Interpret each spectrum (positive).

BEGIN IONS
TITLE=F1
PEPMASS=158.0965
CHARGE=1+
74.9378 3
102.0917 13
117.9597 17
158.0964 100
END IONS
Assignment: Likely inorganic or metal-containing ion. This scan alone may not settle the call. RT = 2.7 min

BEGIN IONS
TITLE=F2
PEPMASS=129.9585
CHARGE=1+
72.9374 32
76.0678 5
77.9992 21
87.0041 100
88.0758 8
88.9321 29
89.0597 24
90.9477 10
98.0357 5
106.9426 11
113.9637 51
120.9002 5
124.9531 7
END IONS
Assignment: Unassigned. RT = 2.7 min

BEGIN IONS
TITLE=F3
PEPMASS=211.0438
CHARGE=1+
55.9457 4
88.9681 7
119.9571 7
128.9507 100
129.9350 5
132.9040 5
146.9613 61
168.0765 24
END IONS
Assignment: Likely inorganic or metal-containing ion. RT = 3.1 min

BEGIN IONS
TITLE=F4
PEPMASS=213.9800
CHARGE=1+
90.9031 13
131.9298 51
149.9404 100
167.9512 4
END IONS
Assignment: Likely inorganic or metal-containing ion. RT = 3.0 min

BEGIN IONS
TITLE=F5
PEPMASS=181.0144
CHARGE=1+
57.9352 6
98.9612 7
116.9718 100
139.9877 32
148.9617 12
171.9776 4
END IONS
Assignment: Likely inorganic or metal-containing ion. RT = 3.2 min

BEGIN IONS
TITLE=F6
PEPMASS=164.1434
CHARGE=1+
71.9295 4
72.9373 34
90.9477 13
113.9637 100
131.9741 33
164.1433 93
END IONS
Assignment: Likely inorganic or metal-containing ion. RT = 2.7 min

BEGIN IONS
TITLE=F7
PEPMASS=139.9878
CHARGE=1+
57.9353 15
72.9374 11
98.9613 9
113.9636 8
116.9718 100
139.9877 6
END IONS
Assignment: Likely inorganic or metal-containing ion. RT = 3.0 min

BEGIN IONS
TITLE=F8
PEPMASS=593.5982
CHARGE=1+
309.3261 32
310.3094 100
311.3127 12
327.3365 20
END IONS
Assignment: [M+H]+ of C38H76N2O2; a weak lead is CCCCCCCCCCCCCCCCCC(=O)NCCNC(=O)CCCCCCCCCCCCCCCCC or something close to it. RT = 3.1 min.
Possible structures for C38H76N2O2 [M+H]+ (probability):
- CCCCCCCCCCCCCCCCCC(=O)NCCNC(=O)CCCCCCCCCCCCCCCCC (49%)
- not listed (51%)
Peak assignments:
- m/z 327.3365 C20H43N2O+
- m/z 310.3094 C20H40NO+
- m/z 309.3261 C20H41N2+

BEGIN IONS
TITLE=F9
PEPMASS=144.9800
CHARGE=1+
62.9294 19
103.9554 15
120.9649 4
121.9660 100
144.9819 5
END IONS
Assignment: Likely inorganic or metal-containing ion. This scan alone may not settle the call. RT = 3.4 min

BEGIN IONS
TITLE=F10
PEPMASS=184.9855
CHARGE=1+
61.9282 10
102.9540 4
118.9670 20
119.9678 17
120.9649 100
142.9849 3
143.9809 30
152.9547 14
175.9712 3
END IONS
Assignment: Likely inorganic or metal-containing ion. RT = 3.1 min

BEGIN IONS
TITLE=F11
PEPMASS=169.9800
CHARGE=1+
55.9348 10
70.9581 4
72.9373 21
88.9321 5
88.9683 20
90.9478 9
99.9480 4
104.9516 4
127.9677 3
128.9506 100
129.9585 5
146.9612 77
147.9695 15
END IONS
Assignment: Likely inorganic or metal-containing ion. RT = 3.2 min

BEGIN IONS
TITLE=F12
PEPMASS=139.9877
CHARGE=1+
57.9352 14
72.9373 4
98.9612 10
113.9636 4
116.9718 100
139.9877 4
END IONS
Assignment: Likely inorganic or metal-containing ion. RT = 3.3 min

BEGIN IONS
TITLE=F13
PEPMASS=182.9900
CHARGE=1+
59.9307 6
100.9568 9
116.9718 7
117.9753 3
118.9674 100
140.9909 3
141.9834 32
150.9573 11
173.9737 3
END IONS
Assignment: Likely inorganic or metal-containing ion. RT = 2.9 min

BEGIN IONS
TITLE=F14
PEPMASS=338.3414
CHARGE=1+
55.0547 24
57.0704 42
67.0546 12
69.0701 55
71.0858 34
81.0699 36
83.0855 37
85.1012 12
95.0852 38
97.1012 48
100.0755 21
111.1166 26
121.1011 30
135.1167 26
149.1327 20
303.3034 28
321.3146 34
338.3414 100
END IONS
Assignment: C22H44NO+; most likely C22H43NO as [M+H]+. No structure assigned. RT = 2.9 min.
Peak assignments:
- m/z 338.3414 C22H44NO+ precursor
- m/z 321.3146 C22H41O+ loss of NH3
- m/z 303.3034 C22H39+ loss of H2O + NH3
- m/z 149.1327 C11H17+
- m/z 135.1167 C10H15+
- m/z 121.1011 C9H13+
- m/z 111.1166 C8H15+
- m/z 100.0755 C5H10NO+
- m/z 97.1012 C7H13+
- m/z 95.0852 C7H11+
- m/z 85.1012 C6H13+
- m/z 83.0855 C6H11+
- m/z 81.0699 C6H9+
- m/z 71.0858 C5H11+
- m/z 69.0701 C5H9+
- m/z 67.0546 C5H7+
- m/z 57.0704 C4H9+
- m/z 55.0547 C4H7+

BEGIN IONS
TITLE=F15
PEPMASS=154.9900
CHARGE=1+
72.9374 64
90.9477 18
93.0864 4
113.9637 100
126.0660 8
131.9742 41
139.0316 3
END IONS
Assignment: Likely inorganic or metal-containing ion. RT = 3.2 min

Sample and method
MS platform: Q Exactive
This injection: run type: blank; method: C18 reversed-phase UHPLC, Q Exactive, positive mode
Title: SEED - Rat Cecum
